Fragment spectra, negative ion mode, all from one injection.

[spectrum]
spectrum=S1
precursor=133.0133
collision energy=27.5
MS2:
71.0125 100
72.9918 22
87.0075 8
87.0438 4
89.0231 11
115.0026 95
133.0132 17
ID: Neutral losses: H2O to 115.0026, CO2 to 89.0231, C2H4O2 to 72.9918.

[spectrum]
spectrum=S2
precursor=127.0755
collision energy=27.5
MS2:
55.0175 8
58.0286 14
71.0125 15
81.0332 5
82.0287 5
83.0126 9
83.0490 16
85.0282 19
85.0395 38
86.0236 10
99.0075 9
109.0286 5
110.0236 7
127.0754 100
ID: Neutral losses: C3H6 to 85.0282, C2H6O to 81.0332, C4H8 to 71.0125.

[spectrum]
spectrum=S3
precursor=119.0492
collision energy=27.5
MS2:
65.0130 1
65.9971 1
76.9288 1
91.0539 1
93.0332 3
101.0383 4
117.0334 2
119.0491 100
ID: Neutral losses: H2O to 101.0383, CO to 91.0539.

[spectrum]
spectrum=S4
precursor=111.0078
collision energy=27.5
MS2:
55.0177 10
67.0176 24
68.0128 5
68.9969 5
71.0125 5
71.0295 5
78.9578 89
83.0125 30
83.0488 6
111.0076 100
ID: Neutral losses: CO to 83.0125, CO2 to 67.0176.

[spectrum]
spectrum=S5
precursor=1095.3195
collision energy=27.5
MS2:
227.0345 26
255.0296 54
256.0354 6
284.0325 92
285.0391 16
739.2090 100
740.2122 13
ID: Tentative composition C49H59O28-. Likely class: Flavonoids.
Assigned peaks: 739.2090 = C33H39O19- | 284.0325 = C15H8O6-• | 227.0345 = C13H7O4-

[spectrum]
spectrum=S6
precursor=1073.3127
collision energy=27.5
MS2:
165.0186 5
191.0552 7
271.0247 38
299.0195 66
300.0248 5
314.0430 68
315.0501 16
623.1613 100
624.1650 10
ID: Tentative composition C50H57O26-.
Assigned peaks: 623.1613 = C28H31O16- | 314.0430 = C16H10O7-• | 165.0186 = C8H5O4-

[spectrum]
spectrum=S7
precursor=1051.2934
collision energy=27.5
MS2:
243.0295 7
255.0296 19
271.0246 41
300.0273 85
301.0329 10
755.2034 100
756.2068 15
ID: Tentative composition C47H55O27-. Likely class: Flavonoids.
Assigned peaks: 755.2034 = C33H39O20- | 300.0273 = C15H8O7-• | 243.0295 = C13H7O5-

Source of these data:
Species named by the depositors: Liriodendron chinense
Instrument: Q Exactive
Data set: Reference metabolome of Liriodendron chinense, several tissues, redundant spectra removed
